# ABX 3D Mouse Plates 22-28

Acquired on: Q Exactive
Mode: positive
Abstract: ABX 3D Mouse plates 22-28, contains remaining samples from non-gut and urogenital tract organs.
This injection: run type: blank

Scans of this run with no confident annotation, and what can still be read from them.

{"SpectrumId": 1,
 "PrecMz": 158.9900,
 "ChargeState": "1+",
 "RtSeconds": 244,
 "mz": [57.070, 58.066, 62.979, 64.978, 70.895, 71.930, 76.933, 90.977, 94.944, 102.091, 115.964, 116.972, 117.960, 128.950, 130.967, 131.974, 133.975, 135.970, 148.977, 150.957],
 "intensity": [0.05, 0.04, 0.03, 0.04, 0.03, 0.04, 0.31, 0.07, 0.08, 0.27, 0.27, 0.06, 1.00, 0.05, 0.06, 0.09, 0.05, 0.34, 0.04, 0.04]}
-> Likely inorganic or metal-containing ion. (p = 0.80)

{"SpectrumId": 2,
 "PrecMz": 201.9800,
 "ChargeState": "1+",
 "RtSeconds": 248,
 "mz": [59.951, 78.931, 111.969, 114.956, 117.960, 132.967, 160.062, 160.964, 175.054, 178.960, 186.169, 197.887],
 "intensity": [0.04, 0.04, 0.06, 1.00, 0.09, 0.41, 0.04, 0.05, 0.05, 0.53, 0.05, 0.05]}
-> Likely inorganic or metal-containing ion. (p = 0.80)

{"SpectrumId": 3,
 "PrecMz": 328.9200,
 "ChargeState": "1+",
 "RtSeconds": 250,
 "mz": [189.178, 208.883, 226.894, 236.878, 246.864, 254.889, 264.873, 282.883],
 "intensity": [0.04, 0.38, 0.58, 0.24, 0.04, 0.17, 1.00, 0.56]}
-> Likely inorganic or metal-containing ion. (p = 0.80)

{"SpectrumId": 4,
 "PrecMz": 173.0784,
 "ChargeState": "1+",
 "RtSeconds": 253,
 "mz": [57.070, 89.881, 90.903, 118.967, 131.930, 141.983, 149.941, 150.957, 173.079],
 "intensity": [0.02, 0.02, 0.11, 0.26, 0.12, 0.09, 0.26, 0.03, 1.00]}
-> Likely inorganic or metal-containing ion. (p = 0.80)

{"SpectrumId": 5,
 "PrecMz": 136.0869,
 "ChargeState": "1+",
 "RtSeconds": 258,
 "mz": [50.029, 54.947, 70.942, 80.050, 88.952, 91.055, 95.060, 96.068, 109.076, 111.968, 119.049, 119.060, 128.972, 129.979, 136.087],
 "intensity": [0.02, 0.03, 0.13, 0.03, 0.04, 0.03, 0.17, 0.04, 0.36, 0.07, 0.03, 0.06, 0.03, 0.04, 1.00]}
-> Composition C7H10N3+; not identified further. A better scan would help confirm this. (p = 0.98).
Peak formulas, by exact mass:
  80.050 C5H6N+ (C2H4N2 lost)
  95.060 C5H7N2+ (C2H3N lost)
  109.076 C6H9N2+ (HCN lost)
  119.060 C7H7N2+ (NH3 lost)
  136.087 C7H10N3+ precursor

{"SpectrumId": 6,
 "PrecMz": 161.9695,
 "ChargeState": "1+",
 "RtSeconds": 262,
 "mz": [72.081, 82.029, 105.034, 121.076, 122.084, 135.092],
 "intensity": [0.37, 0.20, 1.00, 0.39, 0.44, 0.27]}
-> No formula scored well. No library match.

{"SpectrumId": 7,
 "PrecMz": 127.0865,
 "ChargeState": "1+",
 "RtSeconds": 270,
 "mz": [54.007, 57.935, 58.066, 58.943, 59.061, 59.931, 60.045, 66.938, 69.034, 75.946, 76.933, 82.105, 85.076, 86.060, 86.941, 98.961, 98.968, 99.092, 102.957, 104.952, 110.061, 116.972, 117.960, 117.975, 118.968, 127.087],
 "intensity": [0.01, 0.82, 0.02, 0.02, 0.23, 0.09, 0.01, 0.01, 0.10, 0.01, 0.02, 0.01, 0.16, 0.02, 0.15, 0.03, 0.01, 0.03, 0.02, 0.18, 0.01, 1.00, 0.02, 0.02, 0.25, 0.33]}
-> Likely formula C6H10N2O ([M+H]+, ion C6H11N2O+). Much of the strong signal is not assigned to this ion.

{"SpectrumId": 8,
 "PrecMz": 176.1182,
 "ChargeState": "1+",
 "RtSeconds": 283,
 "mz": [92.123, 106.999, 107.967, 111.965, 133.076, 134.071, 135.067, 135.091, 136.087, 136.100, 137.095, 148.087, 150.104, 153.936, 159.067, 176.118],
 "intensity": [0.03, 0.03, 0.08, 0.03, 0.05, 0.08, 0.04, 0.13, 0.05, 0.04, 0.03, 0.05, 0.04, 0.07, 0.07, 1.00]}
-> Tentative composition C10H14N3+. The call may need more than this one scan.

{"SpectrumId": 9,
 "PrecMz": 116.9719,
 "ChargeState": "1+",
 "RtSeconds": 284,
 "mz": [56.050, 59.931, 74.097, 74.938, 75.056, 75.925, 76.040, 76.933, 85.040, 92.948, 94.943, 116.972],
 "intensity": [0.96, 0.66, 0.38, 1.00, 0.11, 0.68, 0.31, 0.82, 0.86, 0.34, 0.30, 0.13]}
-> Likely inorganic or metal-containing ion. (p = 0.80)

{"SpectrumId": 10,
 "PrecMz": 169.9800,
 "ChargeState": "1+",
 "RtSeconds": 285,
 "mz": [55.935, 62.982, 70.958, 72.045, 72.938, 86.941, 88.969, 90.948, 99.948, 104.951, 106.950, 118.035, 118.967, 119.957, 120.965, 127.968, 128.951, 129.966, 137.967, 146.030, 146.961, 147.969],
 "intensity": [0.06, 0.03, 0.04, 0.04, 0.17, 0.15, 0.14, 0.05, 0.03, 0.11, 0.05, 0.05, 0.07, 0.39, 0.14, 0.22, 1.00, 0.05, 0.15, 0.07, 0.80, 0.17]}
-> Likely inorganic or metal-containing ion. (p = 0.80)

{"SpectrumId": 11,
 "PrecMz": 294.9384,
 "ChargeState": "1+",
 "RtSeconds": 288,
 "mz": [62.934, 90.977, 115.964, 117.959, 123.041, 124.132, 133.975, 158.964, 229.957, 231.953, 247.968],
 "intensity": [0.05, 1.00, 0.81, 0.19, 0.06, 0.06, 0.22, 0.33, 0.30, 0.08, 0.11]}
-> Likely inorganic or metal-containing ion. (p = 0.80)

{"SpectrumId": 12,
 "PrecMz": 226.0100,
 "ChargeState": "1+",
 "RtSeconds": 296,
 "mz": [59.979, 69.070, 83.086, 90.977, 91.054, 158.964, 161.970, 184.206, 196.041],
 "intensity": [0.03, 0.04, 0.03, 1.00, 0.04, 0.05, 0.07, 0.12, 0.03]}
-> Likely inorganic or metal-containing ion. (p = 0.80)

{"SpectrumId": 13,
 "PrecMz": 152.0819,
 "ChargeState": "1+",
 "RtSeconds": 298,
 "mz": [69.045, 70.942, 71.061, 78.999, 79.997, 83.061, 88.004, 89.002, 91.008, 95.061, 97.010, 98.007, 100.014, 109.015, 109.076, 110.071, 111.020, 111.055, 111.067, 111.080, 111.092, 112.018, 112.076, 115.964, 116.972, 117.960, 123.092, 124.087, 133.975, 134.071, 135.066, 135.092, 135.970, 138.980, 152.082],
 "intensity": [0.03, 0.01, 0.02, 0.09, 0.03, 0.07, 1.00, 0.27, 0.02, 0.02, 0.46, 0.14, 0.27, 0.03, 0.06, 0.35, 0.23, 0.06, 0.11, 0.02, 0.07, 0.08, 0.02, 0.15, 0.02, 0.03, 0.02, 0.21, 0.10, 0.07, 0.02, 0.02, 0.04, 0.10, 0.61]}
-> Tentative composition C7H10N3O+.

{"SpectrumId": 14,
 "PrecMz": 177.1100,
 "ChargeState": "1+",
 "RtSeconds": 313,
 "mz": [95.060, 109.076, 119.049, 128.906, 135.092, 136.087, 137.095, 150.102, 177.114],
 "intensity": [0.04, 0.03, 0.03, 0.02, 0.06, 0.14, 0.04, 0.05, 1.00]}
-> No formula scored well. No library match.

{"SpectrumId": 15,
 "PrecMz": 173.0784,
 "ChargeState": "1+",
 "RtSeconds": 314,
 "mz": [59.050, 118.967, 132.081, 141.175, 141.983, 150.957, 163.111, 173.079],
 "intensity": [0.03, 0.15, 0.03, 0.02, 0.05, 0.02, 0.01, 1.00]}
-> Likely inorganic or metal-containing ion. A better scan would help confirm this. (p = 0.78)

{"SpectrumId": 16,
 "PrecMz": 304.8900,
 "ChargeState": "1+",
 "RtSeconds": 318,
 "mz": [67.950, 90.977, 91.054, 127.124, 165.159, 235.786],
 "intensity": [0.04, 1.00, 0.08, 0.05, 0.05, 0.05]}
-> Likely inorganic or metal-containing ion. (p = 0.65)
